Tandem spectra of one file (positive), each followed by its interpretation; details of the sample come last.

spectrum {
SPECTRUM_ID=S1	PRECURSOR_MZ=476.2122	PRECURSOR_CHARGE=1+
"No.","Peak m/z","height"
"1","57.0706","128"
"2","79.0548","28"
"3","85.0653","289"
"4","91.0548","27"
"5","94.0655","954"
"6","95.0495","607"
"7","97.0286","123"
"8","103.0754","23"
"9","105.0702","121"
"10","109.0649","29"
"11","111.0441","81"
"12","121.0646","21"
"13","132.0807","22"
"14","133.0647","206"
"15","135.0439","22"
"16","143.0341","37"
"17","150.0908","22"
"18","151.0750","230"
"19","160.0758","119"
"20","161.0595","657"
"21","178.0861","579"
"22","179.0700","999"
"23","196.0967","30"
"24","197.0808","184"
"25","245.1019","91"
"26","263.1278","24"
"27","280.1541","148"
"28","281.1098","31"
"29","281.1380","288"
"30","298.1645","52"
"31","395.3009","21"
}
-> Best ion formula, uncertain: C21H34NO11+. Eluted at 6.3 min.
Peak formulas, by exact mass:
298.1645 C15H24NO5+ loss of C6H10O6
281.1380 C15H21O5+ loss of C6H13NO6
280.1541 C15H22NO4+ loss of C6H12O7
245.1019 C11H17O6+
197.0808 C10H13O4+
178.0861 C10H12NO2+
160.0758 C10H10NO+
151.0750 C9H11O2+
133.0647 C9H9O+
111.0441 C6H7O2+
105.0702 C8H9+
97.0286 C5H5O2+
95.0495 C6H7O+
94.0655 C6H8N+
85.0653 C5H9O+
57.0706 C4H9+

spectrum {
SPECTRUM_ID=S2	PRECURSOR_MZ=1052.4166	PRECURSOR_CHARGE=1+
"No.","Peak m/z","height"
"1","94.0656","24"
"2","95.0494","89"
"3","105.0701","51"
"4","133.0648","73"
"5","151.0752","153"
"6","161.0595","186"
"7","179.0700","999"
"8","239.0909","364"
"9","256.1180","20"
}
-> Low-mass fragments fit 105.0701 C8H9+, 95.0494 C6H7O+. Eluted at 6.3 min.

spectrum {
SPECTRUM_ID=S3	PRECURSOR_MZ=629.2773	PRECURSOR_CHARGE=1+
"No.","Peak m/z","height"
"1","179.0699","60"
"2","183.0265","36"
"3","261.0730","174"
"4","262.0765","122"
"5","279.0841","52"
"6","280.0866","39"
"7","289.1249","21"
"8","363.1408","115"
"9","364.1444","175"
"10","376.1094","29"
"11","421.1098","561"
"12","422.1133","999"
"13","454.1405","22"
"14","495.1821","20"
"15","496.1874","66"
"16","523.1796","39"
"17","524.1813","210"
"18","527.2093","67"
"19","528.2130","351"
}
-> Best ion formula, uncertain: C28H46NaO14+. This scan alone may not settle the call. Some main peaks are unassigned, so the spectrum may be mixed. Eluted at 6.4 min.

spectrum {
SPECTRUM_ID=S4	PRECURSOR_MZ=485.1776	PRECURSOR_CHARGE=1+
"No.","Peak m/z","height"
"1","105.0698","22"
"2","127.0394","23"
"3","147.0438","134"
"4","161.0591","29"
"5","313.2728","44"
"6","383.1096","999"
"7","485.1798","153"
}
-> [M+Na]+ of C24H30O9; a weak lead is luzonoid C, CC(C)CC(=O)OC1OC=C(CO)C2CC(O)C(O)(COC(=O)C=Cc3ccc(O)cc3)C12 or something close to it. Likely class: Cinnamic acids and derivatives. Eluted at 6.4 min.
Peak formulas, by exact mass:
485.1798 C24H30NaO9+ precursor
383.1096 C19H20NaO7+ loss of C5H10O2
147.0438 C9H7O2+
Candidates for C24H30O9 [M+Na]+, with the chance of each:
luzonoid B, CC(C)CC(=O)OC1OC=C(CO)C2CC(OC(=O)C=Cc3ccc(O)cc3)C(O)(CO)C12 (0.26)
luzonoid C, CC(C)CC(=O)OC1OC=C(CO)C2CC(O)C(O)(COC(=O)C=Cc3ccc(O)cc3)C12 (0.16)
not listed (0.58)

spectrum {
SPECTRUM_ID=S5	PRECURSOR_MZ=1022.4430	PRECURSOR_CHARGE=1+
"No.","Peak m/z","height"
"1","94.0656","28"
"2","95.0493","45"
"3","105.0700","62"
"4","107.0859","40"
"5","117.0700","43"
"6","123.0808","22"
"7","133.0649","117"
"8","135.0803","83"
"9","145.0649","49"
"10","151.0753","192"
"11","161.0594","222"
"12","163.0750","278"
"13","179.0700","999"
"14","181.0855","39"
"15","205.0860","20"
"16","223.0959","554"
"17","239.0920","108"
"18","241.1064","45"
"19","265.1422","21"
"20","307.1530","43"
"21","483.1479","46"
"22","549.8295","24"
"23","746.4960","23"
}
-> Low-mass fragments fit 135.0803 C9H11O+, 105.0700 C8H9+. Eluted at 6.4 min.

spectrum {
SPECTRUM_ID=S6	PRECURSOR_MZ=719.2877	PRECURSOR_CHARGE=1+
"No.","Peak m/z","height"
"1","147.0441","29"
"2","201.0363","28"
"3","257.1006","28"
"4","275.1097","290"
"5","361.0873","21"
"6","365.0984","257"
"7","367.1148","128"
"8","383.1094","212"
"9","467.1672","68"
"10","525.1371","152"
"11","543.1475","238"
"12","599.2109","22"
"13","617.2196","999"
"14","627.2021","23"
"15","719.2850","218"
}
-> C34H48NaO15+; most likely C34H48O15 as [M+Na]+. No structure assigned. Eluted at 6.4 min.
Peak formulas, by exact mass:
719.2850 C34H48NaO15+ precursor
617.2196 C29H38NaO13+ loss of C5H10O2
543.1475 C25H28NaO12+ loss of C9H20O3
467.1672 C24H28NaO8+
383.1094 C19H20NaO7+
367.1148 C19H20NaO6+
275.1097 C10H20NaO7+

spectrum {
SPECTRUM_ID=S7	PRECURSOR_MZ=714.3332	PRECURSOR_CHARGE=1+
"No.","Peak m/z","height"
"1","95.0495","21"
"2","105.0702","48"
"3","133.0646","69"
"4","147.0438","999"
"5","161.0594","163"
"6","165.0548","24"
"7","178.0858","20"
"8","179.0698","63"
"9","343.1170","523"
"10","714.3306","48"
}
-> Best ion formula, uncertain: C34H52NO15+. Eluted at 6.4 min.
Peak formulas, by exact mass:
714.3306 C34H52NO15+ precursor
343.1170 C19H19O6+
147.0438 C9H7O2+
133.0646 C9H9O+
105.0702 C8H9+

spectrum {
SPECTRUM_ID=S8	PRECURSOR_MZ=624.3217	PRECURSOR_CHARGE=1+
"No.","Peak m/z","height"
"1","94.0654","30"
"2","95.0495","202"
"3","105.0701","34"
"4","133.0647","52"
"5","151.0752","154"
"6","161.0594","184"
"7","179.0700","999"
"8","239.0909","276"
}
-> Best ion formula, uncertain: C28H50NO14+. Another ion of the same compound would help confirm this. Eluted at 6.5 min.
Peak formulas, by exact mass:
239.0909 C12H15O5+
151.0752 C9H11O2+
133.0647 C9H9O+
95.0495 C6H7O+

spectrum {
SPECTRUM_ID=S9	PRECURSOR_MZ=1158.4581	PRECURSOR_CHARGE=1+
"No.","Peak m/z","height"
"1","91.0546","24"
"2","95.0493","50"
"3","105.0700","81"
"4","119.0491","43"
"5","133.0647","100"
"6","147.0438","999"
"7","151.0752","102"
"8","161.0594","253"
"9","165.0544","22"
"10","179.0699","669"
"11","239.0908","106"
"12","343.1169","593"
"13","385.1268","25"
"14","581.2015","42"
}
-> Low-mass fragments fit 105.0700 C8H9+, 95.0493 C6H7O+. Eluted at 6.5 min.

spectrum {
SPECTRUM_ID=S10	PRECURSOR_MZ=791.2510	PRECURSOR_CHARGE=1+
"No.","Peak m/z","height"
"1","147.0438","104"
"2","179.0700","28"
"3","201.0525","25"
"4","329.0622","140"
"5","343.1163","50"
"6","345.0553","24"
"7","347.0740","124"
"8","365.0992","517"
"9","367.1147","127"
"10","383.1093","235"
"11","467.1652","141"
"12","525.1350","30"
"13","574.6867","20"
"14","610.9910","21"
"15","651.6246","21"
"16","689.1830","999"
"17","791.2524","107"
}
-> C39H44NaO16+; most likely C39H44O16 as [M+Na]+. No structure assigned. Likely class: Prenol lipids. Eluted at 6.5 min.
Peak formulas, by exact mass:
791.2524 C39H44NaO16+ precursor
689.1830 C34H34NaO14+ loss of C5H10O2
383.1093 C19H20NaO7+
367.1147 C19H20NaO6+
365.0992 C19H18NaO6+
347.0740 C15H16NaO8+
343.1163 C17H20NaO6+
147.0438 C9H7O2+

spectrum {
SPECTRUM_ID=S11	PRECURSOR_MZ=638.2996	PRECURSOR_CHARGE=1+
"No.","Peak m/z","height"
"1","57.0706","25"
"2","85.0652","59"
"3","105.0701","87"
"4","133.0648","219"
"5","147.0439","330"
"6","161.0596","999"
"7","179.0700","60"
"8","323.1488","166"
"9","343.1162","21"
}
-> Best ion formula, uncertain: C28H48NO15+. Likely class: Prenol lipids. Eluted at 6.5 min.
Peak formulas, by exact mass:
323.1488 C17H23O6+
147.0439 C9H7O2+
133.0648 C9H9O+
105.0701 C8H9+
85.0652 C5H9O+
Candidates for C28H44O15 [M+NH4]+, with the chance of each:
CC(=O)OCC1(O)C(OC2OC(CO)C(O)C(O)C2O)CC2C(COC(=O)CC(C)CO)=COC(OC(=O)CC(C)C)C21 (in silico) (0.07)
CC(=O)OC1CC2C(COC(=O)CC(C)C)=COC(OC(=O)C(OC3OC(CO)C(O)C(O)C3O)C(C)C)C2C1(O)CO (in silico) (0.04)
not listed (0.89)

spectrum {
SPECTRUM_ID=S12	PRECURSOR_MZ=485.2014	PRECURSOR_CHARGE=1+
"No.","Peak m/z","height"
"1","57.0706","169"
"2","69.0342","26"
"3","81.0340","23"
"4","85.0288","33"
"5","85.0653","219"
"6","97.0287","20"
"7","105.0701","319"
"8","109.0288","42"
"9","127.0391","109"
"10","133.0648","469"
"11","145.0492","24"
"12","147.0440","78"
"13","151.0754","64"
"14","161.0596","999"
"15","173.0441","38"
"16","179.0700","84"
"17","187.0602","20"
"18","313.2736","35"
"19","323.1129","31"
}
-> Best ion formula, uncertain: C23H33O11+. Eluted at 6.5 min.
Peak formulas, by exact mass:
151.0754 C9H11O2+
147.0440 C9H7O2+
133.0648 C9H9O+
127.0391 C6H7O3+
109.0288 C6H5O2+
105.0701 C8H9+
85.0653 C5H9O+
57.0706 C4H9+

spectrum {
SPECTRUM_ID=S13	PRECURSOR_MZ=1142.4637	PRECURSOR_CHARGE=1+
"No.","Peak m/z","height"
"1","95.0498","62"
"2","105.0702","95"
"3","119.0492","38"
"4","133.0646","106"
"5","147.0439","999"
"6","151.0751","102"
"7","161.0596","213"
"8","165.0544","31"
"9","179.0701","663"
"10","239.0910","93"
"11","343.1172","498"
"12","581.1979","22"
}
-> Low-mass fragments fit 105.0702 C8H9+, 95.0498 C6H7O+. Eluted at 6.6 min.

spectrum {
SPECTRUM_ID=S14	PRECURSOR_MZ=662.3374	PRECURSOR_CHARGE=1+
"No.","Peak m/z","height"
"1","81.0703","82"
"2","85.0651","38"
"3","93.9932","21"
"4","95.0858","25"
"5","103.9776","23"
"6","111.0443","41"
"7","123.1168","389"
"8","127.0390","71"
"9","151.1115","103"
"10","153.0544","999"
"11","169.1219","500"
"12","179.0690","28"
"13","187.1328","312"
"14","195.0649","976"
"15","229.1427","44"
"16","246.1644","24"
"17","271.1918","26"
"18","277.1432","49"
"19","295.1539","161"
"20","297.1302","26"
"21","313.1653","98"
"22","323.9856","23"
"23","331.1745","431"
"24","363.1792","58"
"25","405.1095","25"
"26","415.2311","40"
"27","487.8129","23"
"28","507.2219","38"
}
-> Low-mass fragments fit 153.0544 C8H9O3+, 151.1115 C10H15O+, 127.0390 C6H7O3+, 123.1168 C9H15+, 81.0703 C6H9+. Eluted at 6.6 min.

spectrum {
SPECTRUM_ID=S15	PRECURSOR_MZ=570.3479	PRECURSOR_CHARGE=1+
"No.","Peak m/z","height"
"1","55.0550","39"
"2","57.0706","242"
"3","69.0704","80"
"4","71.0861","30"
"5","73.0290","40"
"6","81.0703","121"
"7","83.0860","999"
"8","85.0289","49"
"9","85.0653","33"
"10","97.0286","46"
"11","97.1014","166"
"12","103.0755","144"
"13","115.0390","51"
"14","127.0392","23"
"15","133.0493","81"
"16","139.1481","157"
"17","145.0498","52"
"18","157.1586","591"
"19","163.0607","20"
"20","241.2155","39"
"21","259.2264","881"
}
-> Best ion formula, uncertain: C26H52NO12+. Eluted at 6.6 min.
Peak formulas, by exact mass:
259.2264 C15H31O3+
157.1586 C10H21O+
145.0498 C6H9O4+
139.1481 C10H19+
133.0493 C5H9O4+
115.0390 C5H7O3+
103.0755 C5H11O2+
97.1014 C7H13+
97.0286 C5H5O2+
85.0289 C4H5O2+
83.0860 C6H11+
81.0703 C6H9+
69.0704 C5H9+
57.0706 C4H9+
Candidates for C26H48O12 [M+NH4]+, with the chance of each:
CCCCCCCCCCCCCC(=O)OCC1OC(OC2OC(CO)C(O)C(O)C2O)C(O)C(O)C1O (0.09)
CCCCCCCCCCCCCC(=O)OCC1OC(OC2(CO)OC(CO)C(O)C2O)C(O)C(O)C1O (0.03)
not listed (0.88)

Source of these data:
Organism: Viburnum dentatum
Acquired on: Orbitrap Fusion
Sample: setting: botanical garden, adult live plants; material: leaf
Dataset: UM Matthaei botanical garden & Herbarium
